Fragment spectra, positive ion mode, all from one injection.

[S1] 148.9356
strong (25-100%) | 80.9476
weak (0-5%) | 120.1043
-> Reads as inorganic or metal-containing ion. Eluted at 57 s.

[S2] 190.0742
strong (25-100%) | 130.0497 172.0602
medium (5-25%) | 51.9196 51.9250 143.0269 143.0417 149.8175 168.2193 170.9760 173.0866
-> No formula scored well. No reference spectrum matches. Eluted at 66 s.

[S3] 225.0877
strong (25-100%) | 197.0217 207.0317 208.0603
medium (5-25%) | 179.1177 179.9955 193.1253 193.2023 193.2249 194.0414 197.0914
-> Best ion formula, uncertain: C10H13N2O4+. This scan alone may not settle the call. Much of the strong signal is not assigned to this ion. Eluted at 80 s.

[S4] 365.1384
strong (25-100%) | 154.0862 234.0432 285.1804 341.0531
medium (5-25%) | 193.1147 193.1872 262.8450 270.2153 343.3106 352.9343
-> Neutral losses: SO3 to 285.1804. No formula scored well. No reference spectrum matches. Eluted at 89 s.

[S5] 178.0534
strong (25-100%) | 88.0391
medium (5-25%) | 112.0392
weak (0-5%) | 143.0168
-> [M+H]+ of C6H11NO3S, probably 2-amino-3-prop-2-enylsulfinylpropanoic acid, C=CC[S+]([O-])CC(N)C(=O)O. Likely class: Carboxylic acids and derivatives. Eluted at 99 s.
Structure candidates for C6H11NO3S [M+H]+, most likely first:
- 2-amino-3-prop-2-enylsulfinylpropanoic acid, C=CC[S+]([O-])CC(N)C(=O)O, p=84%
- S-(1-Propenyl)-cysteine sulfoxide, CC=C[S+]([O-])CC(N)C(=O)O, p=8%
- something else, p=8%
Fragment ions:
- m/z 143.0168 C6H7O2S+ loss of H2O + NH3
- m/z 112.0392 C5H6NO2+ loss of CH6OS
- m/z 88.0391 C3H6NO2+ loss of C3H6OS

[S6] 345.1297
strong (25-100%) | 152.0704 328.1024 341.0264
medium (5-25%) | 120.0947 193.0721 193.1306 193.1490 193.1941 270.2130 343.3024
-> Neutral losses: NH3 to 328.1024. Formula candidates: C14H21N2O8+ 0.30. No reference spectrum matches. Eluted at 107 s.

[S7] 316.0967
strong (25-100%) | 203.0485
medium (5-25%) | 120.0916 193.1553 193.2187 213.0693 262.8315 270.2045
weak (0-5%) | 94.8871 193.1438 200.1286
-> Formula candidates: C20H14NO3+ 0.10. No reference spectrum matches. Eluted at 137 s.

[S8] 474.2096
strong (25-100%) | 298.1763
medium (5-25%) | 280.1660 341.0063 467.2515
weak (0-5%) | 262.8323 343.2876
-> Ion C23H33NNaO8+, likely [M+Na]+ of C23H33NO8; structure open. Likely class: Organooxygen compounds. Eluted at 155 s.
Fragment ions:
- m/z 298.1763 C17H25NNaO2+
- m/z 280.1660 C17H23NNaO+

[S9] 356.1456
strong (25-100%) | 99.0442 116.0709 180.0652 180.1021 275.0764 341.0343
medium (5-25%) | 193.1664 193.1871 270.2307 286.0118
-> No formula scored well. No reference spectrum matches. Eluted at 206 s.

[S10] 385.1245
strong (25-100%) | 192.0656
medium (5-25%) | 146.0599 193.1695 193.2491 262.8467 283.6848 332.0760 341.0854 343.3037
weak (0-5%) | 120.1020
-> Formula candidates: C16H21N2O9+ 0.19. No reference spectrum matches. Eluted at 209 s.

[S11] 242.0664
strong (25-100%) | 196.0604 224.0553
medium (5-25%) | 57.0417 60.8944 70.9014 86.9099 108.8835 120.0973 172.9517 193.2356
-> Neutral losses: H2O to 224.0553, CH2O2 to 196.0604. Formula candidates: C10H12NO6+ 0.82. If right, neutral C10H11NO6, [M+H]+. Assuming C10H12NO6+: peaks explained: 224.0553 C10H10NO5+, 196.0604 C9H10NO4+. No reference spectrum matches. Eluted at 259 s.

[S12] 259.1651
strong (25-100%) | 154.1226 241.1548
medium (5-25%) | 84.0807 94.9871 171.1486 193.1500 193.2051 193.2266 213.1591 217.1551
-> Ion C12H23N2O4+, likely [M+H]+ of C12H22N2O4; structure open. Eluted at 276 s.
Fragment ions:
- m/z 241.1548 C12H21N2O3+ loss of H2O
- m/z 217.1551 C10H21N2O3+ loss of C2H2O
- m/z 213.1591 C11H21N2O2+ loss of CH2O2
- m/z 171.1486 C9H19N2O+ loss of C3H4O3
- m/z 154.1226 C9H16NO+
- m/z 84.0807 C5H10N+

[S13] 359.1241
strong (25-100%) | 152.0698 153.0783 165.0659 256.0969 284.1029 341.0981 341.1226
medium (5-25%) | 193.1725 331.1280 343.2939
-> Neutral losses: CO to 331.1280. Formula candidates: C18H19N2O6+ 0.28. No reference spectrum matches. Eluted at 287 s.

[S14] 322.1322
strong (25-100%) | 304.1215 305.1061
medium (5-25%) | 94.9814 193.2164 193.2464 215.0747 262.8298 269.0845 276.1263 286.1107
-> Ion C13H24NO6S+, likely [M+H]+ of C13H23NO6S; structure open. Likely class: Carboxylic acids and derivatives. This scan alone may not settle the call. Eluted at 304 s.
Fragment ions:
- m/z 304.1215 C13H22NO5S+ loss of H2O
- m/z 286.1107 C13H20NO4S+ loss of 2 H2O
- m/z 276.1263 C12H22NO4S+ loss of CH2O2
- m/z 269.0845 C13H17O4S+ loss of 2 H2O + NH3

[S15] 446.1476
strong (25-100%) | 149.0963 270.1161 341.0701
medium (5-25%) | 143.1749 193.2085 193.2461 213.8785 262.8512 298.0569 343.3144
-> Neutral losses: C6H8O6 to 270.1161. No formula scored well. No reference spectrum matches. Eluted at 347 s.

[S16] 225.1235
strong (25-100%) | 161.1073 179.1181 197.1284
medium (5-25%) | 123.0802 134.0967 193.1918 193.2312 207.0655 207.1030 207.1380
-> Ion C11H17N2O3+, likely [M+H]+ of C11H16N2O3; structure open. Eluted at 371 s.
Fragment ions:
- m/z 197.1284 C10H17N2O2+ loss of CO
- m/z 179.1181 C10H15N2O+ loss of CH2O2
- m/z 161.1073 C10H13N2+ loss of CH2O2 + H2O
- m/z 134.0967 C9H12N+ loss of C2H5NO3
- m/z 123.0802 C8H11O+

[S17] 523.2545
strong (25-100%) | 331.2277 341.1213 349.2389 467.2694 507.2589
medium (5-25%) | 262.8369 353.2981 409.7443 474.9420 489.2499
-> Best ion formula, uncertain: C27H39O10+. This scan alone may not settle the call. Eluted at 423 s.

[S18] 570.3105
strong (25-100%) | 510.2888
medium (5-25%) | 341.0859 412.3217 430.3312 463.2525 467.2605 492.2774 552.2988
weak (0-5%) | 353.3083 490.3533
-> Ion C29H48NO8S+, likely [M+H]+ of C29H47NO8S; structure open. Likely class: Steroids and steroid derivatives. Eluted at 441 s.
Fragment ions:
- m/z 552.2988 C29H46NO7S+ loss of H2O
- m/z 510.2888 C27H44NO6S+ loss of C2H4O2
- m/z 492.2774 C27H42NO5S+ loss of C2H6O3
- m/z 490.3533 C29H48NO5+ loss of SO3
- m/z 430.3312 C27H44NO3+

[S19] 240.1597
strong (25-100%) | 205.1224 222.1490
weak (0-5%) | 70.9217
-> Best ion formula, uncertain: C13H22NO3+. Eluted at 447 s.
Fragment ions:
- m/z 222.1490 C13H20NO2+ loss of H2O
- m/z 205.1224 C13H17O2+ loss of H2O + NH3

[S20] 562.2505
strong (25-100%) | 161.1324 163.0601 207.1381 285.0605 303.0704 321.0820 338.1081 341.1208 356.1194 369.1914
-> Formula candidates: C26H44NO8S2+ 0.11. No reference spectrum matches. Eluted at 470 s.

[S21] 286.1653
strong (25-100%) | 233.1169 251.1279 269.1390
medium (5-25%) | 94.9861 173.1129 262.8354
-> Neutral losses: NH3 to 269.1390, H2O + NH3 to 251.1279. Formula candidates: C14H24NO5+ 0.45. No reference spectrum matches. Eluted at 475 s.

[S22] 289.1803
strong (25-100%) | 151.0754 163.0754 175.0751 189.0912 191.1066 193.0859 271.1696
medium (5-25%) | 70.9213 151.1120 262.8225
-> Composition C18H25O3+; not identified further. Eluted at 490 s.
Fragment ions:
- m/z 193.0859 C11H13O3+ loss of C7H12
- m/z 191.1066 C12H15O2+ loss of C6H10O
- m/z 189.0912 C12H13O2+
- m/z 175.0751 C11H11O2+
- m/z 163.0754 C10H11O2+
- m/z 151.1120 C10H15O+
- m/z 151.0754 C9H11O2+

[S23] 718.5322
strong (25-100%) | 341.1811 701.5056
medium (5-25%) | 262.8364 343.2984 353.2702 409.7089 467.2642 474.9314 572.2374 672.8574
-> Neutral losses: NH3 to 701.5056. No formula scored well. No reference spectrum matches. Eluted at 660 s.

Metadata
Species: Homo sapiens
Acquired on: LTQ Orbitrap
Run details: treatment: blueberry (Vaccinium corymbosum) supplement; method: positive ionization, DDA, LTQ Orbitrap; material: urine; time: 60 min
Data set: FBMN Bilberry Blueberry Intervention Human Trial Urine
